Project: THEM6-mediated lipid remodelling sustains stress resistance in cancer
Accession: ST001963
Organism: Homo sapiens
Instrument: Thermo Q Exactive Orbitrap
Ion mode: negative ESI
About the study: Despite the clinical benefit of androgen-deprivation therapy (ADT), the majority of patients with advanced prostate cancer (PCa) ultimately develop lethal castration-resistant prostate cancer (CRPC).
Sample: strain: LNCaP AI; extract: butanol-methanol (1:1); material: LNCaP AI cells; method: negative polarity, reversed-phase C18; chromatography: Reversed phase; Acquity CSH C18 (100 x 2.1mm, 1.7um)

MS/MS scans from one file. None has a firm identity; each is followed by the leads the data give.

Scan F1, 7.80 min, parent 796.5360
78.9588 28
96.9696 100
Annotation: Tentatively the lipid PI-Cer 34:0;O3 (C40H80NO12P, [M-H]-). Confidence 0.59.
Peaks: 78.9588 O3P- | 96.9696 H2O4P-

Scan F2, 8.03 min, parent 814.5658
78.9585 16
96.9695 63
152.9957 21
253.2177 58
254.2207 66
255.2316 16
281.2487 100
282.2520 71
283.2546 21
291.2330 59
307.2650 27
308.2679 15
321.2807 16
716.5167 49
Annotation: Best ion formula, uncertain: C44H81NO10P-. Confidence 0.56.
Peaks: 78.9585 O3P- | 96.9695 H2O4P- | 152.9957 C3H6O5P- | 253.2177 C16H29O2- | 281.2487 C18H33O2- | 291.2330 C19H31O2- | 307.2650 C20H35O2- | 321.2807 C21H37O2- | 716.5167 C43H73O6P-•

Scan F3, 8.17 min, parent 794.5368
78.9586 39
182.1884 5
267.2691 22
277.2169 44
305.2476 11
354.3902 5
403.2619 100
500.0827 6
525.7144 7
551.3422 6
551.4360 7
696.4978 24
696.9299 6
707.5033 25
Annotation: C44H77NO9P-; most likely C44H78NO9P as [M-H]-. No structure assigned. Likely class: Glycerophospholipids. Confidence 0.89.
Peaks: 78.9586 O3P- | 267.2691 C18H35O- | 277.2169 C18H29O2- | 305.2476 C20H33O2- | 403.2619 C21H40O5P- | 696.4978 C39H71NO7P- loss of C5H6O2 | 707.5033 C41H72O7P- loss of C3H5NO2
